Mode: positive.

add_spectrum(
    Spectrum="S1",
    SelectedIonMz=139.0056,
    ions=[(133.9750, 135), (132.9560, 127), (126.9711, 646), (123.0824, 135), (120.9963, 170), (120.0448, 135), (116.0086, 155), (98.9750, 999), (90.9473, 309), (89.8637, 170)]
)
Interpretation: Reads as inorganic or metal-containing ion. A better scan would help confirm this. Retention 14.3 min.

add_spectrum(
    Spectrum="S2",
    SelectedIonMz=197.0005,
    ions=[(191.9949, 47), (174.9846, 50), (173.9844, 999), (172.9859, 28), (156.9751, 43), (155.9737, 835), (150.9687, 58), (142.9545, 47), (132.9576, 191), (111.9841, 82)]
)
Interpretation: Reads as inorganic or metal-containing ion. Retention 14.4 min.

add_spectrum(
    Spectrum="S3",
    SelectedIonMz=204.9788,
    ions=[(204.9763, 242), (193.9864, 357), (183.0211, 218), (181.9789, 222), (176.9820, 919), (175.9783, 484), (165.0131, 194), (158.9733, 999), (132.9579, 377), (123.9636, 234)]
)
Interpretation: Ion formula probably C7H6FO2S2+. Retention 14.5 min.

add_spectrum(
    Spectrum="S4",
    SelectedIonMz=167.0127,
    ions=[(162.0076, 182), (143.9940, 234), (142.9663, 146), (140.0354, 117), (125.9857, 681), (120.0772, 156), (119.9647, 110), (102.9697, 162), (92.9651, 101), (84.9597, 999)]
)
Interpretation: Reads as manganese adduct ion (MnC6H10NO+). Retention 14.4 min.

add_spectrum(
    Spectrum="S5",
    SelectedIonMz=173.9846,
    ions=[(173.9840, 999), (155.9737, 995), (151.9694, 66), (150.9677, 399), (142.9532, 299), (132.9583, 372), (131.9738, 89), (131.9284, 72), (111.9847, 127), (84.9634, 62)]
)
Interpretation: Reads as inorganic or metal-containing ion. Retention 14.7 min.

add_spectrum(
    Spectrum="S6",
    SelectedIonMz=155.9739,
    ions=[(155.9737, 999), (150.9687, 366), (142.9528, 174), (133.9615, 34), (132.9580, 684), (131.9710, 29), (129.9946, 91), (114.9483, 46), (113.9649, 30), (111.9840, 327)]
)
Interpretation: Reads as inorganic or metal-containing ion. Retention 14.2 min.

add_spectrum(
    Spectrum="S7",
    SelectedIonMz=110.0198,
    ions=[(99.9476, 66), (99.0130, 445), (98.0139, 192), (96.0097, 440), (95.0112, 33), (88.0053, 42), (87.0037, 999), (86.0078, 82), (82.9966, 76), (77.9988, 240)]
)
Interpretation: Reads as magnesium adduct ion (MgC2H7O2Na+). A better scan would help confirm this. Retention 14.1 min.

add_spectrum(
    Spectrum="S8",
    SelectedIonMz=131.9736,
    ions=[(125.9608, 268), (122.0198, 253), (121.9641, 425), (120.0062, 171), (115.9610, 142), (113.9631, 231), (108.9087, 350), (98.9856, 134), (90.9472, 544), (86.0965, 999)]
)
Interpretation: Reads as iron adduct ion (FeC2H6NO2+). A better scan would help confirm this. Retention 14.3 min.

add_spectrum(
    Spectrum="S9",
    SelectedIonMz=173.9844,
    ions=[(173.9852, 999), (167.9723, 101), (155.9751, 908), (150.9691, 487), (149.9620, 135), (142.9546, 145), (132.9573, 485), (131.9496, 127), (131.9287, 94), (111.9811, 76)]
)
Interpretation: Reads as inorganic or metal-containing ion. Retention 14.2 min.

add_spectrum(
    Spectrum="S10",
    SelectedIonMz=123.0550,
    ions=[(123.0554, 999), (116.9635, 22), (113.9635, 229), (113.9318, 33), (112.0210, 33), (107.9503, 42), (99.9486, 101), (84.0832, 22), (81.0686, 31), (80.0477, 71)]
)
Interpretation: Reads as inorganic or metal-containing ion. Retention 14.2 min.

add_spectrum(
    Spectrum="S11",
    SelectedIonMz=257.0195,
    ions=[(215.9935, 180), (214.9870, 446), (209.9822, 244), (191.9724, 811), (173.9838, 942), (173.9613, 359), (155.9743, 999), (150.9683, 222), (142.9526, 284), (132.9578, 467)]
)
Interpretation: Reads as inorganic or metal-containing ion. Retention 14.3 min.

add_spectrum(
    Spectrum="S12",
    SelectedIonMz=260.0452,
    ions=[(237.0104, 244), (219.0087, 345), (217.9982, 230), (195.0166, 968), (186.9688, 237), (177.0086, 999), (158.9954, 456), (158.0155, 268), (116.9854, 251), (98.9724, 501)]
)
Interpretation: Reads as calcium adduct ion (CaC8H14NO6+). A better scan would help confirm this. Retention 14.5 min.

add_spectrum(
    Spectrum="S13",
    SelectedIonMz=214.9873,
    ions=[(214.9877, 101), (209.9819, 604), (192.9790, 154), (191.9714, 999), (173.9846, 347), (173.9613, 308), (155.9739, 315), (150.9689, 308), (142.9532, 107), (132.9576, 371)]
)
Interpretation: Reads as inorganic or metal-containing ion. Retention 14.7 min.

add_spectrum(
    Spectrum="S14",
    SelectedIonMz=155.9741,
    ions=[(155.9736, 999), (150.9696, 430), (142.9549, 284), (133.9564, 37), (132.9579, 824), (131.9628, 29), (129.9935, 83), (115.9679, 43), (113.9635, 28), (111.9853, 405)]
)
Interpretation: Reads as inorganic or metal-containing ion. Retention 14.7 min.

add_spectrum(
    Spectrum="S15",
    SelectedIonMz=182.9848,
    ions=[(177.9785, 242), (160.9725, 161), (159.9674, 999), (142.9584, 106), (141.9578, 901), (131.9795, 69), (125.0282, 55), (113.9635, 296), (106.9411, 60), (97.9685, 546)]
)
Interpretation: Reads as inorganic or metal-containing ion. Retention 14.7 min.

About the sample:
Instrument: maXis
Sample: run type: pooled QC
Title: CalTech murine model autism study
